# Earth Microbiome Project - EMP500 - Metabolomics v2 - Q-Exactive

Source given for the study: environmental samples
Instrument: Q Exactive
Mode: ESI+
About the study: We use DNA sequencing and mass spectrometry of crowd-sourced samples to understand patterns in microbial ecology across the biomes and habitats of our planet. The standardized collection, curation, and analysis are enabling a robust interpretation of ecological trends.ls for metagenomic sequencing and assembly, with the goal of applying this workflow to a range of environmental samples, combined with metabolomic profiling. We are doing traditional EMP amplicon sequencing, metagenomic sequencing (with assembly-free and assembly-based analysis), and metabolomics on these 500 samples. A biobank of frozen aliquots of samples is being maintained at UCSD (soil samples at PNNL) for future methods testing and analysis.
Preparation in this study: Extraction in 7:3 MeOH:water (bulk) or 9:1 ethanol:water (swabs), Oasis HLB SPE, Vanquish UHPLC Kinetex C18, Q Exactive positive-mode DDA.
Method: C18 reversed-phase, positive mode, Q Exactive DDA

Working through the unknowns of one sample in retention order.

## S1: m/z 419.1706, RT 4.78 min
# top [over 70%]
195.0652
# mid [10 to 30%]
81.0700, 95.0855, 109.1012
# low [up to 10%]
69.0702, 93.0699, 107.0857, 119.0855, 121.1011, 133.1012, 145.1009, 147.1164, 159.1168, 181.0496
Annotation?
Best ion formula, uncertain: C22H27O8+.
Fragment ions: 195.0652: C10H11O4+; 181.0496: C9H9O4+; 159.1168: C12H15+; 145.1009: C11H13+; 119.0855: C9H11+; 109.1012: C8H13+; 107.0857: C8H11+; 95.0855: C7H11+; 93.0699: C7H9+; 81.0700: C6H9+; 69.0702: C5H9+

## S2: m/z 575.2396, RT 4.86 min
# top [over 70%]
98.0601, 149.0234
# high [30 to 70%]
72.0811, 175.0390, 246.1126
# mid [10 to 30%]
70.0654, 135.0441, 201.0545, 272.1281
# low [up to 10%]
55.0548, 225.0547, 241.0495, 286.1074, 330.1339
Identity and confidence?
Best ion formula, uncertain: C32H35N2O8+.
Fragment ions: 330.1339: C18H20NO5+; 286.1074: C16H16NO4+; 272.1281: C16H18NO3+; 246.1126: C14H16NO3+; 241.0495: C14H9O4+; 225.0547: C14H9O3+; 201.0545: C12H9O3+; 175.0390: C10H7O3+; 149.0234: C8H5O3+; 135.0441: C8H7O2+; 98.0601: C5H8NO+; 72.0811: C4H10N+; 70.0654: C4H8N+; 55.0548: C4H7+

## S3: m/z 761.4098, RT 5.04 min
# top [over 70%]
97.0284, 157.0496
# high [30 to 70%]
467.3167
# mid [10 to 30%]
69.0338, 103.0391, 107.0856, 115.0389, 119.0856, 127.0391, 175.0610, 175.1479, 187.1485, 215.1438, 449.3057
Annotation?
By mass alone: 157.0496 C7H9O4+, 127.0391 C6H7O3+, 119.0856 C9H11+, 115.0389 C5H7O3+, 107.0856 C8H11+, 103.0391 C4H7O3+, 97.0284 C5H5O2+, 69.0338 C4H5O+.

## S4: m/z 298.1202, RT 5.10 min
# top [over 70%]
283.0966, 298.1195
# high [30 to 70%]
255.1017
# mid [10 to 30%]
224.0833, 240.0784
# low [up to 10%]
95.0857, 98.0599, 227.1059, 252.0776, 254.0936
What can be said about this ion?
Candidate ion formulas, none certain: C14H21NO4P+ (score 0.62, explains 86%). The first would be C14H20NO4P as [M+H]+. Assuming C14H21NO4P+: fragment formulas: 254.0936 C12H17NO3P+, 240.0784 C11H15NO3P+.

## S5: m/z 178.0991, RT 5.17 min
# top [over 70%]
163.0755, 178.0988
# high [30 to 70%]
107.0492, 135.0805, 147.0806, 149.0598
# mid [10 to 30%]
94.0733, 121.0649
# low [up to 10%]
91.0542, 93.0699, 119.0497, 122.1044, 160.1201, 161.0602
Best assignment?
Candidate ion formulas, none certain: C7H17NO2P+ (score 0.83, explains 78%). By mass alone: 107.0492 C7H7O+, 93.0699 C7H9+, 91.0542 C7H7+.

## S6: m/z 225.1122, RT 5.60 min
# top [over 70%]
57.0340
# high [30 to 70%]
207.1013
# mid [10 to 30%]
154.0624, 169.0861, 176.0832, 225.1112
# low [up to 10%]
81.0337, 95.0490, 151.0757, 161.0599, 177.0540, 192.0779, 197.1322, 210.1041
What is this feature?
Tentatively 2,4,5-Trimethoxypropiophenone, CCC(=O)c1cc(OC)c(OC)cc1OC (C12H16O4, [M+H]+).
Candidates for C12H16O4 [M+H]+, with the chance of each: 2,4,5-Trimethoxypropiophenone, CCC(=O)c1cc(OC)c(OC)cc1OC (69%); other (31%)
Fragment ions: 225.1112: C12H17O4+ (precursor); 207.1013: C12H15O3+ loss of H2O; 176.0832: C11H12O2+•; 169.0861: C9H13O3+ loss of C3H4O; 161.0599: C10H9O2+ loss of C2H8O2; 154.0624: C8H10O3+•; 57.0340: C3H5O+

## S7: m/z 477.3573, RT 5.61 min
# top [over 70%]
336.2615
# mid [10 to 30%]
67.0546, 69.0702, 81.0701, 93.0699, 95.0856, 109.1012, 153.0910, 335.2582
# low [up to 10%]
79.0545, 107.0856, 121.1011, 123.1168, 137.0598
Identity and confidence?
Best ion formula, uncertain: C29H49O5+.
Fragment ions: 335.2582: C21H35O3+; 153.0910: C9H13O2+; 137.0598: C8H9O2+; 109.1012: C8H13+; 107.0856: C8H11+; 95.0856: C7H11+; 93.0699: C7H9+; 81.0701: C6H9+; 79.0545: C6H7+; 69.0702: C5H9+; 67.0546: C5H7+

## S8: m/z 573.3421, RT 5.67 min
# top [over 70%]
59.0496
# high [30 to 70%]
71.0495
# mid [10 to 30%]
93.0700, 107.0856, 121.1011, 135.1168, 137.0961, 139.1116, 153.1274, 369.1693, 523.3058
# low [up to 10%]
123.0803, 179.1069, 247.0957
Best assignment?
Best ion formula, uncertain: C33H49O8+.
Fragment ions: 523.3058: C32H43O6+ loss of CH6O2; 369.1693: C22H25O5+; 247.0957: C14H15O4+; 179.1069: C11H15O2+; 153.1274: C10H17O+; 139.1116: C9H15O+; 137.0961: C9H13O+; 123.0803: C8H11O+; 107.0856: C8H11+; 93.0700: C7H9+; 71.0495: C4H7O+; 59.0496: C3H7O+

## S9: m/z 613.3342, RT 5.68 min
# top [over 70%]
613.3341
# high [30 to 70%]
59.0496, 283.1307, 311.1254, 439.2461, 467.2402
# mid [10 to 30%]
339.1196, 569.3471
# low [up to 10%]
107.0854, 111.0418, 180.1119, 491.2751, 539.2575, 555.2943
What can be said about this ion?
By mass alone: 107.0854 C8H11+, 59.0496 C3H7O+.

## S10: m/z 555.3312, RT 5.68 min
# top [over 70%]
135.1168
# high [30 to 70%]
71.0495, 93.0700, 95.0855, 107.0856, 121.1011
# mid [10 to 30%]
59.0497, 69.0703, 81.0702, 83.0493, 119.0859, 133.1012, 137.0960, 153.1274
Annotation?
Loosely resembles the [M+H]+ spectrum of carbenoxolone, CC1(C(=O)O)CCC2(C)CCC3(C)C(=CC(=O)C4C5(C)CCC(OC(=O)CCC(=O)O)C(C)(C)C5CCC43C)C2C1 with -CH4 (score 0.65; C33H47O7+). Candidate ion formulas, none certain: C33H47O7+ (score 0.87, explains 95%). Assuming C33H47O7+: fragment formulas: 153.1274 C10H17O+, 137.0960 C9H13O+, 119.0859 C9H11+, 107.0856 C8H11+, 95.0855 C7H11+, 93.0700 C7H9+, 83.0493 C5H7O+, 81.0702 C6H9+, 71.0495 C4H7O+, 69.0703 C5H9+, 59.0497 C3H7O+.

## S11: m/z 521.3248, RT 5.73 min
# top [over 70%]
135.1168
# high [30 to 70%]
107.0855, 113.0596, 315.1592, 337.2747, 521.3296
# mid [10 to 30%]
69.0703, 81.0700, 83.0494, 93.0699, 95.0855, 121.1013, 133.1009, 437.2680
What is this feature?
Candidate ion formulas, none certain: C33H45O5+ (score 0.17, explains 96%). By mass alone: 113.0596 C6H9O2+, 107.0855 C8H11+, 95.0855 C7H11+, 93.0699 C7H9+, 83.0494 C5H7O+, 81.0700 C6H9+, 69.0703 C5H9+.

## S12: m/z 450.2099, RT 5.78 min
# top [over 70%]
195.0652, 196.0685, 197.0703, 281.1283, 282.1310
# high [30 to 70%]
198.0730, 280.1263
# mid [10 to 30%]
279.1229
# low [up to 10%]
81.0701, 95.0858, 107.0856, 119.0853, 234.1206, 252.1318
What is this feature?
By mass alone: 95.0858 C7H11+, 81.0701 C6H9+.

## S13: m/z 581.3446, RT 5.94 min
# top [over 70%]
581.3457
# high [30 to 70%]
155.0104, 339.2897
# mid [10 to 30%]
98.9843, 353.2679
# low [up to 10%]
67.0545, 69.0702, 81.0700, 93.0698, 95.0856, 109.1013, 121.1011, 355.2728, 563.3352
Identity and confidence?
Best ion formula, uncertain: C28H54O10P+. Likely class: Glycerophospholipids.
Fragment ions: 581.3457: C28H54O10P+ (precursor); 563.3352: C28H52O9P+ loss of H2O; 353.2679: C21H37O4+; 339.2897: C21H39O3+; 155.0104: C3H8O5P+; 109.1013: C8H13+; 98.9843: H4O4P+; 95.0856: C7H11+; 93.0698: C7H9+; 81.0700: C6H9+; 69.0702: C5H9+; 67.0545: C5H7+

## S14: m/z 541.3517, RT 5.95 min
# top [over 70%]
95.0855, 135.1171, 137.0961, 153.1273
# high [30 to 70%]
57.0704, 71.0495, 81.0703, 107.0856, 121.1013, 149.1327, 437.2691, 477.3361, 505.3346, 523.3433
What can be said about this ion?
Candidate ion formulas, none certain: C33H49O6+ (score 0.87, explains 90%); C25H53N2O8S+ (score 0.12, explains 85%). Assuming C33H49O6+: main product ions: 523.3433 C33H47O5+, 477.3361 C32H45O3+, 437.2691 C28H37O4+, 153.1273 C10H17O+, 149.1327 C11H17+, 137.0961 C9H13O+, 107.0856 C8H11+, 95.0855 C7H11+, 81.0703 C6H9+, 71.0495 C4H7O+, 57.0704 C4H9+. Mass differences fit CH2O2 + H2O to 477.3361.

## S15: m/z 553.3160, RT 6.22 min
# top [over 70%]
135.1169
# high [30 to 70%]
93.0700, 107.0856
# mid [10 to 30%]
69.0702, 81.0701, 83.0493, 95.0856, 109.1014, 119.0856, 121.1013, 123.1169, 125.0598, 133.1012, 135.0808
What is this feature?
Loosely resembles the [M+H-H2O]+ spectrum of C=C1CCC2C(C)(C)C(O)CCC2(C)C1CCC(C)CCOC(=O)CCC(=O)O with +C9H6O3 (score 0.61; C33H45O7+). Candidate ion formulas, none certain: C33H45O7+ (score 0.89, explains 100%). Assuming C33H45O7+: assigned ions: 135.0808 C9H11O+, 125.0598 C7H9O2+, 119.0856 C9H11+, 109.1014 C8H13+, 107.0856 C8H11+, 95.0856 C7H11+, 93.0700 C7H9+, 83.0493 C5H7O+, 81.0701 C6H9+, 69.0702 C5H9+.

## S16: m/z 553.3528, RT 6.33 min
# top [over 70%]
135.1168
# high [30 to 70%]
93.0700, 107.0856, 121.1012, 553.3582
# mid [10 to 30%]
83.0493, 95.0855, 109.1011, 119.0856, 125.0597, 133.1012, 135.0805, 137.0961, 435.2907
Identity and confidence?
Best ion formula, uncertain: C34H49O6+.
Fragment ions: 553.3582: C34H49O6+ (precursor); 435.2907: C29H39O3+; 137.0961: C9H13O+; 135.0805: C9H11O+; 125.0597: C7H9O2+; 119.0856: C9H11+; 109.1011: C8H13+; 107.0856: C8H11+; 95.0855: C7H11+; 93.0700: C7H9+; 83.0493: C5H7O+

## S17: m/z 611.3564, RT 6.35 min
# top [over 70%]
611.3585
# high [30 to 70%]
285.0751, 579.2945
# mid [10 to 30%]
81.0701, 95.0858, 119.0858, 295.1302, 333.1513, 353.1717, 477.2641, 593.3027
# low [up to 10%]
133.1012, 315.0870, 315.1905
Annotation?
Best ion formula, uncertain: C34H52NaO8+.
Fragment ions: 611.3585: C34H52NaO8+ (precursor); 353.1717: C20H26NaO4+; 333.1513: C13H26NaO8+; 315.0870: C17H15O6+; 295.1302: C17H20NaO3+; 285.0751: C16H13O5+; 119.0858: C9H11+; 95.0858: C7H11+; 81.0701: C6H9+

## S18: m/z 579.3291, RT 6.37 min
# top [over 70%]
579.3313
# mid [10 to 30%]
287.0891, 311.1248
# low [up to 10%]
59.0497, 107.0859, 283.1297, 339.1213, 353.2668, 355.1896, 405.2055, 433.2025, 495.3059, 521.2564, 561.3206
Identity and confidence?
Best ion formula, uncertain: C33H48NaO7+.
Fragment ions: 579.3313: C33H48NaO7+ (precursor); 561.3206: C33H46NaO6+ loss of H2O; 355.1896: C22H27O4+; 353.2668: C19H38NaO4+; 339.1213: C18H20NaO5+; 311.1248: C17H20NaO4+; 287.0891: C14H16NaO5+; 283.1297: C16H20NaO3+; 107.0859: C8H11+; 59.0497: C3H7O+

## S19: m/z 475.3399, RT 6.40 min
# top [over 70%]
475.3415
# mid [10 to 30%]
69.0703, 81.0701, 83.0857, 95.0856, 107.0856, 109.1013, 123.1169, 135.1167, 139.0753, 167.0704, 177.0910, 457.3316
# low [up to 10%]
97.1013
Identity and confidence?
Candidate ion formulas, none certain: C27H48NaO5+ (score 0.39, explains 95%). By mass alone: 167.0704 C9H11O3+, 109.1013 C8H13+, 107.0856 C8H11+, 97.1013 C7H13+, 95.0856 C7H11+, 83.0857 C6H11+, 81.0701 C6H9+, 69.0703 C5H9+.

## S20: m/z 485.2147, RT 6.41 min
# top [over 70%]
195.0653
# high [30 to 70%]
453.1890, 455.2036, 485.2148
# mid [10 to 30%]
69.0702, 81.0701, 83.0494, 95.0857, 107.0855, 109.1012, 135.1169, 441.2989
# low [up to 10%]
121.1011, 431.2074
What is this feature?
Best ion formula, uncertain: C25H34NaO8+.
Fragment ions: 485.2148: C25H34NaO8+ (precursor); 455.2036: C24H32NaO7+ loss of CH2O; 453.1890: C24H30NaO7+ loss of CH4O; 431.2074: C24H31O7+ loss of CH3NaO; 195.0653: C10H11O4+; 109.1012: C8H13+; 107.0855: C8H11+; 95.0857: C7H11+; 83.0494: C5H7O+; 81.0701: C6H9+; 69.0702: C5H9+

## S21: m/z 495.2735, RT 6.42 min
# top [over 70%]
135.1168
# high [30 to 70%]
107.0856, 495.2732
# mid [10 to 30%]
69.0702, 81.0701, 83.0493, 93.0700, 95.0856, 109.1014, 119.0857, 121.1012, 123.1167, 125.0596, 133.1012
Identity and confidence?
Candidate ion formulas, none certain: C30H39O6+ (score 0.55, explains 100%); C22H43N2O8S+ (score 0.14, explains 100%). Assuming C30H39O6+: assigned ions: 125.0596 C7H9O2+, 119.0857 C9H11+, 109.1014 C8H13+, 107.0856 C8H11+, 95.0856 C7H11+, 93.0700 C7H9+, 83.0493 C5H7O+, 81.0701 C6H9+, 69.0702 C5H9+.

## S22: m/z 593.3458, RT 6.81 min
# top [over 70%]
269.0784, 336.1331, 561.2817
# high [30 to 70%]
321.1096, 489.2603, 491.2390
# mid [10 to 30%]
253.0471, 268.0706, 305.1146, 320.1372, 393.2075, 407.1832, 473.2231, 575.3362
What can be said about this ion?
Best ion formula, uncertain: C34H50NaO7+.
Fragment ions: 575.3362: C34H48NaO6+ loss of H2O; 491.2390: C28H36NaO6+; 489.2603: C29H38NaO5+; 407.1832: C23H28NaO5+; 336.1331: C19H21NaO4+•; 321.1096: C18H18NaO4+; 305.1146: C18H18NaO3+; 269.0784: C14H14NaO4+; 268.0706: C14H13NaO4+•; 253.0471: C13H10NaO4+

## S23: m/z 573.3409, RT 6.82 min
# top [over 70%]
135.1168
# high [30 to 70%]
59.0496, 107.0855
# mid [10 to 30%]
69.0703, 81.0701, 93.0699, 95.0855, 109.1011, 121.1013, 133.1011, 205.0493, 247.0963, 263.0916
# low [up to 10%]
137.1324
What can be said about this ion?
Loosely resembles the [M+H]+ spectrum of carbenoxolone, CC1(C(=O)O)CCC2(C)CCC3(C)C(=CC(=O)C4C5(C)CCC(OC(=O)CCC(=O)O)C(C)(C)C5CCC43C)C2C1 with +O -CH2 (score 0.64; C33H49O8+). Candidate ion formulas, none certain: C26H54O11P+ (score 0.54, explains 100%); C33H49O8+ (score 0.42, explains 100%). The first would be C26H53O11P as [M+H]+. Assuming C26H54O11P+: peaks explained: 263.0916 C14H15O5+, 247.0963 C14H15O4+, 205.0493 C11H9O4+, 137.1324 C10H17+, 109.1011 C8H13+, 107.0855 C8H11+, 95.0855 C7H11+, 93.0699 C7H9+, 81.0701 C6H9+, 69.0703 C5H9+, 59.0496 C3H7O+.

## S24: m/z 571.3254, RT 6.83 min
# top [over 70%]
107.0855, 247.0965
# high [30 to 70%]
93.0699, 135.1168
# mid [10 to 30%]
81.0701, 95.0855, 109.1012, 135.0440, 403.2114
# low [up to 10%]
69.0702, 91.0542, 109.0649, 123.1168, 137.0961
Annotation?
Candidate ion formulas, none certain: C26H52O11P+ (score 0.29, explains 96%); C33H47O8+ (score 0.27, explains 100%). By mass alone: 137.0961 C9H13O+, 109.1012 C8H13+, 109.0649 C7H9O+, 107.0855 C8H11+, 95.0855 C7H11+, 93.0699 C7H9+, 91.0542 C7H7+, 81.0701 C6H9+, 69.0702 C5H9+.

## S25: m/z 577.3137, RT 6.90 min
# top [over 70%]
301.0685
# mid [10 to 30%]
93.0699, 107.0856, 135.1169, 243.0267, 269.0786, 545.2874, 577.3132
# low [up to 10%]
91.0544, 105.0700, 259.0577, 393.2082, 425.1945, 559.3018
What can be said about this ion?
Candidate ion formulas, none certain: C28H50O10P+ (score 0.56, explains 94%); C33H46NaO7+ (score 0.34, explains 94%). The first would be C28H49O10P as [M+H]+. Assuming C28H50O10P+: fragments: 559.3018 C28H48O9P+, 545.2874 C27H46O9P+, 301.0685 C9H18O9P+, 269.0786 C9H18O7P+, 243.0267 C6H12O8P+, 107.0856 C8H11+, 93.0699 C7H9+. Mass differences fit CH4O to 545.2874.

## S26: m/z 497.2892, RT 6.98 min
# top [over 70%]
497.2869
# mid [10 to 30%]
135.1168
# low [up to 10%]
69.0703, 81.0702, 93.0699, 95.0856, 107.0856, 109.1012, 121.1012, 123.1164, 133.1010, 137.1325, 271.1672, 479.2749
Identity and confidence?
Best ion formula, uncertain: C28H42NaO6+. A better scan would help confirm this.
Fragment ions: 497.2869: C28H42NaO6+ (precursor); 271.1672: C16H24NaO2+; 137.1325: C10H17+; 109.1012: C8H13+; 107.0856: C8H11+; 95.0856: C7H11+; 93.0699: C7H9+; 81.0702: C6H9+; 69.0703: C5H9+

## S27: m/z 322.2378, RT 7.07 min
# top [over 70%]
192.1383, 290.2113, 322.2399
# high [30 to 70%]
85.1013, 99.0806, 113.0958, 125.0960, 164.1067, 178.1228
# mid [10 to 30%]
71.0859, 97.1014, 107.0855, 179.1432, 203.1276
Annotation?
Candidate ion formulas, none certain: C19H32NO3+ (score 0.90, explains 89%). The first would be C19H31NO3 as [M+H]+. Assuming C19H32NO3+: main product ions: 290.2113 C18H28NO2+, 192.1383 C12H18NO+, 179.1432 C12H19O+, 178.1228 C11H16NO+, 164.1067 C10H14NO+, 125.0960 C8H13O+, 113.0958 C7H13O+, 107.0855 C8H11+, 99.0806 C6H11O+, 97.1014 C7H13+, 85.1013 C6H13+, 71.0859 C5H11+. Mass differences fit CH4O to 290.2113.

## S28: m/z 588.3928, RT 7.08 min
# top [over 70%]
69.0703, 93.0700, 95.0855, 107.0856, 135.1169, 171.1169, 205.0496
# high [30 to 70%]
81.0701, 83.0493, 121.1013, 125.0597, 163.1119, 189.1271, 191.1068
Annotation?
Candidate ion formulas, none certain: C31H58NO7S+ (score 0.12, explains 96%). By mass alone: 171.1169 C13H15+, 163.1119 C11H15O+, 125.0597 C7H9O2+, 107.0856 C8H11+, 95.0855 C7H11+, 93.0700 C7H9+, 83.0493 C5H7O+, 81.0701 C6H9+, 69.0703 C5H9+.

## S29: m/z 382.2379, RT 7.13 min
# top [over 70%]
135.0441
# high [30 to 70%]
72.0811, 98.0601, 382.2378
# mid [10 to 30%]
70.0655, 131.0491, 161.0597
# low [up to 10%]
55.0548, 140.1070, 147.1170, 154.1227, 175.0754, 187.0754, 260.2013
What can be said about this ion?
[M+H]+ of C24H31NO3; a weak lead is O=C(C=CC=CCCCCCCC=Cc1ccc2c(c1)OCO2)N1CCCC1 or something close to it.
Candidates for C24H31NO3 [M+H]+, with the chance of each: O=C(C=CC=CCCCCCCC=Cc1ccc2c(c1)OCO2)N1CCCC1 (56%); other (44%)
Fragment ions: 382.2378: C24H32NO3+ (precursor); 260.2013: C17H26NO+; 187.0754: C12H11O2+; 175.0754: C11H11O2+; 161.0597: C10H9O2+; 154.1227: C9H16NO+; 140.1070: C8H14NO+; 135.0441: C8H7O2+; 131.0491: C9H7O+; 98.0601: C5H8NO+; 72.0811: C4H10N+; 70.0655: C4H8N+; 55.0548: C4H7+
